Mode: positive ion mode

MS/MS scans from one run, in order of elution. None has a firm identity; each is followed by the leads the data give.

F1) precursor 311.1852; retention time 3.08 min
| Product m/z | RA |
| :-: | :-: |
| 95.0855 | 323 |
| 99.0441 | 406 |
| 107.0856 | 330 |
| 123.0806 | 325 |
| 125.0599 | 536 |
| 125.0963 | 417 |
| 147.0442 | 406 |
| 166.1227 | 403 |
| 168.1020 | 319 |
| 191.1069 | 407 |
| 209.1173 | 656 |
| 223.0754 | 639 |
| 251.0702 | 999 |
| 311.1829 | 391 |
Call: The ion is C17H27O5+. This scan alone may not settle the call.
Annotated peaks: 95.0855 C7H11+; 99.0441 C5H7O2+; 107.0856 C8H11+; 123.0806 C8H11O+; 125.0599 C7H9O2+; 125.0963 C8H13O+; 147.0442 C9H7O2+; 191.1069 C12H15O2+; 209.1173 C12H17O3+; 311.1829 precursor

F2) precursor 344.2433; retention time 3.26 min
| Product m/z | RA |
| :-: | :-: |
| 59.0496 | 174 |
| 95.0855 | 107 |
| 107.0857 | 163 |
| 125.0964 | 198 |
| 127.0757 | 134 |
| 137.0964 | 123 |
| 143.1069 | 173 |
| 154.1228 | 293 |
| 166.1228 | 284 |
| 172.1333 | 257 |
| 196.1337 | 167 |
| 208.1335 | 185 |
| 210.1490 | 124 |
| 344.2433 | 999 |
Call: Ion formula probably C18H34NO5+.
Annotated peaks: 59.0496 C3H7O+; 95.0855 C7H11+; 107.0857 C8H11+; 125.0964 C8H13O+; 127.0757 C7H11O2+; 137.0964 C9H13O+; 143.1069 C8H15O2+; 154.1228 C9H16NO+; 166.1228 C10H16NO+; 172.1333 C9H18NO2+; 196.1337 C11H18NO2+; 210.1490 C12H20NO2+; 344.2433 precursor

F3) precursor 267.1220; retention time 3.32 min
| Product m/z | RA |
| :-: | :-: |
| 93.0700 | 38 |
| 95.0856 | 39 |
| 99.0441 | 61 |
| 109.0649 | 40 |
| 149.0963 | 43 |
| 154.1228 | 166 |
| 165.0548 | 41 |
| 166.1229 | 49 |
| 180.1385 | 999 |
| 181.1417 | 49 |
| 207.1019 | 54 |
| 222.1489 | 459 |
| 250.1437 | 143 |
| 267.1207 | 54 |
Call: The ion is C14H19O5+. This scan alone may not settle the call. Some main peaks are unassigned, so the spectrum may be mixed.
